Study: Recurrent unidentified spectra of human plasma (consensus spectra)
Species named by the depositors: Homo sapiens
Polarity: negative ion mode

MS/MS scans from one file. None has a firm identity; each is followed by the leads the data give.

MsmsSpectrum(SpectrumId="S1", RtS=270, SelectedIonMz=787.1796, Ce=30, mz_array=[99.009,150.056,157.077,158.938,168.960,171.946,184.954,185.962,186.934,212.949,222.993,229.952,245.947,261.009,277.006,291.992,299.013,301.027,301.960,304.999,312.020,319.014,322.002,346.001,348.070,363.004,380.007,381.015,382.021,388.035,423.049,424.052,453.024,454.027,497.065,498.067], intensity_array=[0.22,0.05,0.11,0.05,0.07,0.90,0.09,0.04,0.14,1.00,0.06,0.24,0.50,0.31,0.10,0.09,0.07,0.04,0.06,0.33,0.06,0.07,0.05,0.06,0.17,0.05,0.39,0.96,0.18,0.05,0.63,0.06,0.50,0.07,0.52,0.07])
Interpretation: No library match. No confident formula. By mass alone: 157.077 C10H9N2-, 99.009 C4H3O3-.

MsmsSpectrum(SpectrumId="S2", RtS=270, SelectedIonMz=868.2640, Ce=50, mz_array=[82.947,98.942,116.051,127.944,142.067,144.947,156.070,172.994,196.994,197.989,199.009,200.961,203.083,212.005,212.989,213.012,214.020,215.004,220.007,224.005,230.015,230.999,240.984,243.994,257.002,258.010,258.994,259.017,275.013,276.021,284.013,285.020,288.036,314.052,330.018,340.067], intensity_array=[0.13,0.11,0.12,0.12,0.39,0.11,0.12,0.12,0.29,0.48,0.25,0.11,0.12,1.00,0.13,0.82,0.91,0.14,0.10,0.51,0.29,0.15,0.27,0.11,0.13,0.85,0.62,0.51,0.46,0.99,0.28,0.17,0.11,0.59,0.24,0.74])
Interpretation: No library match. No confident formula. By mass alone: 142.067 C10H8N-, 116.051 C8H6N-.

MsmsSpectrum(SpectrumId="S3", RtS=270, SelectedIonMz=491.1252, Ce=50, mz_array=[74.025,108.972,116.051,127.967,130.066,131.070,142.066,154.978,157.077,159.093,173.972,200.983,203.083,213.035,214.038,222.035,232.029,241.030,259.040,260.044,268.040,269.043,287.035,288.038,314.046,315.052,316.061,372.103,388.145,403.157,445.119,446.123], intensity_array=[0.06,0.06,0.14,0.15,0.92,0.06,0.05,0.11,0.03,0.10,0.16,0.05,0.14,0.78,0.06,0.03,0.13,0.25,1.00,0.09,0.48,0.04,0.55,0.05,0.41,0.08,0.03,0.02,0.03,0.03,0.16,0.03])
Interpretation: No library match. No confident formula. Neutral losses: CH2O2 to 445.119. By mass alone: 159.093 C10H11N2-, 142.066 C10H8N-, 130.066 C9H8N-, 116.051 C8H6N-, 74.025 C2H4NO2-.
